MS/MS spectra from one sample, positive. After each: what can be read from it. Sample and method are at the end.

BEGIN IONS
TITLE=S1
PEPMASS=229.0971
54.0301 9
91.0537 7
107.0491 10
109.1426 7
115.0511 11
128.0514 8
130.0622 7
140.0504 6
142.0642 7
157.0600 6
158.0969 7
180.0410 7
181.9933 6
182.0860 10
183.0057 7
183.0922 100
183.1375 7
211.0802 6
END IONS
Likely formula C13H12N2O2 ([M+H]+, ion C13H13N2O2+). Confidence 0.88. RT 2.9 min.
Structure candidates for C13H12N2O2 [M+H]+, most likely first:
9% 1,4,5,10-tetrahydrophenazine-1-carboxylic acid, O=C(O)C1C=CCC2=C1Nc1ccccc1N2
6% 1,4,10,10a-tetrahydrophenazine-1-carboxylic acid, O=C(O)C1C=CCC2=Nc3ccccc3NC21
4% CC1=NC(C(=O)O)Cc2c1[nH]c1ccccc21
81% none of these
Peak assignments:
91.0537: C7H7+
107.0491: C7H7O+
115.0511: C4H7N2O2+
140.0504: C10H6N+ (C3H7NO2 lost)
142.0642: C10H8N+ (C3H5NO2 lost)
158.0969: C11H12N+ (C2HNO2 lost)
183.0922: C12H11N2+ (CH2O2 lost)

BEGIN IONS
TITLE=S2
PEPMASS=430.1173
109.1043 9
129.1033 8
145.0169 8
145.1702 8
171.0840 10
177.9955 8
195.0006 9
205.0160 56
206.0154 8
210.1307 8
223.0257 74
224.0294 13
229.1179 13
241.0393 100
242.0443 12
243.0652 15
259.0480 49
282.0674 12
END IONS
By mass alone: 145.1702 C8H21N2+. RT 2.9 min.

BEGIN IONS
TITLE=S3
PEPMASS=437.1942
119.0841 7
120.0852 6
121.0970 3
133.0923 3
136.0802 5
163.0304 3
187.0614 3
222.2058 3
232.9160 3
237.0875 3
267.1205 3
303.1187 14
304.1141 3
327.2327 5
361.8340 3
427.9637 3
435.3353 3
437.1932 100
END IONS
Tentative composition C24H30NaO6+. RT 5.6 min.

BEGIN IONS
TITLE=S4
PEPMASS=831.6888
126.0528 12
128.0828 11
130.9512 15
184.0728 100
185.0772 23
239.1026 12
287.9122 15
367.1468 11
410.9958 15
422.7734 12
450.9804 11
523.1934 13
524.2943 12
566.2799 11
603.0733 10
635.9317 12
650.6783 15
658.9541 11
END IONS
Tentative composition C47H96N2O7P+. A better scan would help confirm this. RT 5.9 min.

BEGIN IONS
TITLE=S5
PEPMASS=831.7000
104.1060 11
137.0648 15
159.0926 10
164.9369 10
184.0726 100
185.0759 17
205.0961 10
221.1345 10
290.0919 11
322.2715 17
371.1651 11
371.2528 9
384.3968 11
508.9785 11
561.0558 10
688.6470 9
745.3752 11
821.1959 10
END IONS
Tentative composition C47H96N2O7P+. A better scan would help confirm this. Confidence 0.71. RT 6.0 min.
Peak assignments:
104.1060: C5H14NO+
184.0726: C5H15NO4P+
205.0961: C11H13N2O2+
322.2715: C20H36NO2+

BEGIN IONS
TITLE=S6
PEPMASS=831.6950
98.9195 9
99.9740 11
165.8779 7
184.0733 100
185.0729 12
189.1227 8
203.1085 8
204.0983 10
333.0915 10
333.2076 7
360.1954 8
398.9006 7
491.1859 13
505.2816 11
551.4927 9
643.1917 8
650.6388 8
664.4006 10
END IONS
A weak lead: SM 42:0;O4, C47H97N2O8P, [M+H-H2O]+. Confidence 0.64. RT 6.0 min.
Peak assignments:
184.0733: C5H15NO4P+
189.1227: C8H17N2O3+

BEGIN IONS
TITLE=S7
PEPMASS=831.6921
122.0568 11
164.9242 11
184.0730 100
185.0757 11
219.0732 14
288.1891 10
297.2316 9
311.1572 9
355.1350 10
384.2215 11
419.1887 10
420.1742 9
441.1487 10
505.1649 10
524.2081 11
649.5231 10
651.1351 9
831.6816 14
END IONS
Tentative composition C47H96N2O7P+. A better scan would help confirm this. Confidence 0.72. RT 6.1 min.
Peak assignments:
184.0730: C5H15NO4P+
219.0732: C4H16N2O6P+
649.5231: C35H74N2O6P+

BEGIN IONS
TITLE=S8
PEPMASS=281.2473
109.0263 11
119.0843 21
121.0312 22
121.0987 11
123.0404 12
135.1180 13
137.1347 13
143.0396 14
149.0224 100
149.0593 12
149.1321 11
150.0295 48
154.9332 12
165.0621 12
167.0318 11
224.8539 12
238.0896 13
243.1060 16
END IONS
Tentative composition C18H33O2+. Some main peaks are unassigned, so the spectrum may be mixed. RT 6.4 min.

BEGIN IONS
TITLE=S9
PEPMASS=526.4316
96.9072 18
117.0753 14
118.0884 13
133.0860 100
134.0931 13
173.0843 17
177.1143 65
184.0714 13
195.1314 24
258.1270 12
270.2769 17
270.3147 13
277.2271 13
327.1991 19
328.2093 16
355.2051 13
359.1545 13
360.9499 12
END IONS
The ion is C27H60NO8+. A better scan would help confirm this. RT 7.2 min.

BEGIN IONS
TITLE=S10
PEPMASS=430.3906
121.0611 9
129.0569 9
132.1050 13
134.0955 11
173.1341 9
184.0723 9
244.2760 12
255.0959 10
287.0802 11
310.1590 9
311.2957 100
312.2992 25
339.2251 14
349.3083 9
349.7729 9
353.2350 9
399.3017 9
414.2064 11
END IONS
Tentative composition C25H52NO4+. A better scan would help confirm this. Confidence 0.80. RT 7.2 min.
Peak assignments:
134.0955: C9H12N+
311.2957: C20H39O2+
349.3083: C23H41O2+ (C2H11NO2 lost)

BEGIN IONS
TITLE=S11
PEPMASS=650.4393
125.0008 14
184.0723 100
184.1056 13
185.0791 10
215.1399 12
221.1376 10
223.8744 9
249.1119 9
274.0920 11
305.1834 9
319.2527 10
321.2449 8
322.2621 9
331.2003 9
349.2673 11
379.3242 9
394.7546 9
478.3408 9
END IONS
Probably PC 25:1;O, C33H64NO9P, as [M+H]+. Confidence 0.74. RT 7.4 min.
Peak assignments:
184.0723: C5H15NO4P+
249.1119: C14H17O4+

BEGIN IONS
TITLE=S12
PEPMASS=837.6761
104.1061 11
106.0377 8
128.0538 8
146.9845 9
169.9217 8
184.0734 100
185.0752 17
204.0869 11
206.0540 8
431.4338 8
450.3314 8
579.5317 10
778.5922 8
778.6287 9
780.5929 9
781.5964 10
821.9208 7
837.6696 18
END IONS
By mass alone: 104.1061 C5H14NO+. RT 8.6 min.

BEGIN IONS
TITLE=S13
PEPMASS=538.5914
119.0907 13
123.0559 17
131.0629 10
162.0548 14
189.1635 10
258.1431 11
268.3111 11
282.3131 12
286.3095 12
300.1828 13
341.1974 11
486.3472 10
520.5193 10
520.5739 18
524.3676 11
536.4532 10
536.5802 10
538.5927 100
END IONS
Tentative composition C36H76NO+. A better scan would help confirm this. RT 8.7 min.

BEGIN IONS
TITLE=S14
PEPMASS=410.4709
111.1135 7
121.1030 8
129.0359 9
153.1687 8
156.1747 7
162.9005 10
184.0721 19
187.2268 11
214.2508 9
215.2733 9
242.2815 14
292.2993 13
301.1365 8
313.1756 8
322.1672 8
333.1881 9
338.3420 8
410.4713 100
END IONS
By mass alone: 156.1747 C10H22N+. RT 9.2 min.

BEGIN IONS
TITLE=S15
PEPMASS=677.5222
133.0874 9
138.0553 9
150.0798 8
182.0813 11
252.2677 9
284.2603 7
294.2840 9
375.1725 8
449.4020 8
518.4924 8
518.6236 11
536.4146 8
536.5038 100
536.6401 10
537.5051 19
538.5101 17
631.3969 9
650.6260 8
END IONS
Tentative composition C36H74N2O7P+. Confidence 0.57. RT 9.2 min.
Peak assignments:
138.0553: C7H8NO2+
182.0813: C9H12NO3+
252.2677: C17H34N+
518.4924: C34H64NO2+
536.5038: C34H66NO3+

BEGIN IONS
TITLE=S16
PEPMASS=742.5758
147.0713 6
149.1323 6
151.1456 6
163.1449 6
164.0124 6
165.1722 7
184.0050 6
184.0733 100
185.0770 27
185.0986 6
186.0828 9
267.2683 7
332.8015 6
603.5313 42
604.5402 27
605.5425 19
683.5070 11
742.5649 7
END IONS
Probably PC O-34:3, C42H80NO7P, as [M+H]+. Confidence 0.74. RT 9.3 min.
Peak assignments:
149.1323: C11H17+
184.0733: C5H15NO4P+
267.2683: C18H35O+
603.5313: C39H71O4+
604.5402: C35H75NO4P+
742.5649: C42H81NO7P+ (precursor)

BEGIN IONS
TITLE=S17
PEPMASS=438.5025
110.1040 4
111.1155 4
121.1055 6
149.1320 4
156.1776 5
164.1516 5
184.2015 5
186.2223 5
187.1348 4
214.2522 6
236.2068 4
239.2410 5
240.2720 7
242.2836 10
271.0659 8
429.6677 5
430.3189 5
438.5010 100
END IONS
Tentative composition C30H64N+. RT 9.5 min.

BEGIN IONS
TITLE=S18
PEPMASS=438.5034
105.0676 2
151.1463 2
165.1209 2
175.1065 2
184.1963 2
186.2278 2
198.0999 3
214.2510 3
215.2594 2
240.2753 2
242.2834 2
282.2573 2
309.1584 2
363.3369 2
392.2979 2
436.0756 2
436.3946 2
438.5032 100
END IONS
Tentative composition C30H64N+. RT 9.6 min.

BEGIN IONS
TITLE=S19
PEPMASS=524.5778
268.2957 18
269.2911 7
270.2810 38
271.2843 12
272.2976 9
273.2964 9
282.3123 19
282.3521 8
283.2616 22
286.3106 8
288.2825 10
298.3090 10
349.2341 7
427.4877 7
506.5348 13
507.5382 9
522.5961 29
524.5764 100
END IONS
Tentative composition C35H74NO+. A better scan would help confirm this. RT 9.8 min.

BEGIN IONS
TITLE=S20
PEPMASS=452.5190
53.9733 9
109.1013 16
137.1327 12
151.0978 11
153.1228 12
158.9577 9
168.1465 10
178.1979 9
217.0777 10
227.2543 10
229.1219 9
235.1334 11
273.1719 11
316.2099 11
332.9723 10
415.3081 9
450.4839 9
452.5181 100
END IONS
Tentative composition C31H66N+. RT 9.9 min.

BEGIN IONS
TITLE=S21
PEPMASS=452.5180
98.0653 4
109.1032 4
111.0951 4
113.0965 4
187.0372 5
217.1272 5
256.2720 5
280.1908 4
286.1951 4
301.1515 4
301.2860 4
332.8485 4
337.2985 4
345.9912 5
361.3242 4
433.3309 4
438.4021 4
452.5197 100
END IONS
Tentative composition C31H66N+. A better scan would help confirm this. RT 10.0 min.

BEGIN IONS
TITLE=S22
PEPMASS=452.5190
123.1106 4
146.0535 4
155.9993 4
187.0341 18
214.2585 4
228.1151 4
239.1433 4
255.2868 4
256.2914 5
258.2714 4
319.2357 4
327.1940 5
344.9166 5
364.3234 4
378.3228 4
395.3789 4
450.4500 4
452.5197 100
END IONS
Tentative composition C31H66N+. A better scan would help confirm this. RT 10.1 min.

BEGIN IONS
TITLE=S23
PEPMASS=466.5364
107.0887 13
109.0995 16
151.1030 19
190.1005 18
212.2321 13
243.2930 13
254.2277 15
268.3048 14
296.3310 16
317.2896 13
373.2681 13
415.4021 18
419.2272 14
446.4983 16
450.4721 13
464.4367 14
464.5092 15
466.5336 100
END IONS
Tentative composition C32H68N+. A better scan would help confirm this. Some main peaks are unassigned, so the spectrum may be mixed. RT 10.2 min.

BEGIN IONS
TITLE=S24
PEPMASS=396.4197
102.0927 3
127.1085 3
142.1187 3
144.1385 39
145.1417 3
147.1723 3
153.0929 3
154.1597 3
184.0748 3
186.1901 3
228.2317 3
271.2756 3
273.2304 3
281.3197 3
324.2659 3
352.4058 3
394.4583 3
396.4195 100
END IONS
Tentative composition C26H54NO+. Confidence 0.84. RT 10.4 min.
Peak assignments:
144.1385: C8H18NO+
154.1597: C10H20N+
228.2317: C14H30NO+
281.3197: C20H41+
396.4195: C26H54NO+ (precursor)

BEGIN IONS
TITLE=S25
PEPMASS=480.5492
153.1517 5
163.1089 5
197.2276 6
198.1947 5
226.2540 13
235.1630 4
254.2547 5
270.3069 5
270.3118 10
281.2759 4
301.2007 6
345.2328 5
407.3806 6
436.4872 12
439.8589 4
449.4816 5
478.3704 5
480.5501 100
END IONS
Tentative composition C33H70N+. RT 10.8 min.

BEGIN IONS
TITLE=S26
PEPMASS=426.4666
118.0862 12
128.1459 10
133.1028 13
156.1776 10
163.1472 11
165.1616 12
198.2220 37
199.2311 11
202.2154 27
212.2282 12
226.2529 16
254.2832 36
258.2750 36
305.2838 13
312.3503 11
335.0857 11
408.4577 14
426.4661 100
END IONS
Tentative composition C28H60NO+. RT 11.6 min.

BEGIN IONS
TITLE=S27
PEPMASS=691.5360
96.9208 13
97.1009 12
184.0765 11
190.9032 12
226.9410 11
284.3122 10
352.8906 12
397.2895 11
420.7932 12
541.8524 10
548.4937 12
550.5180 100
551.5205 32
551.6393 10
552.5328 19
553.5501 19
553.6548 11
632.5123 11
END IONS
Tentative composition C37H76N2O7P+. A better scan would help confirm this. Confidence 0.55. RT 13.2 min.
Peak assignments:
97.1009: C7H13+
184.0765: C12H10NO+
550.5180: C35H68NO3+
552.5328: C35H70NO3+

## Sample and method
Species named by the depositors: Pseudomonas aeruginosa group
MS platform: maXis
Material: sputum culture in artificial CF medium
Setting: pH 5.5
Health: cystic fibrosis
Dataset: WinCF pH Experiments
Tags: cystic fibrosis
Accession: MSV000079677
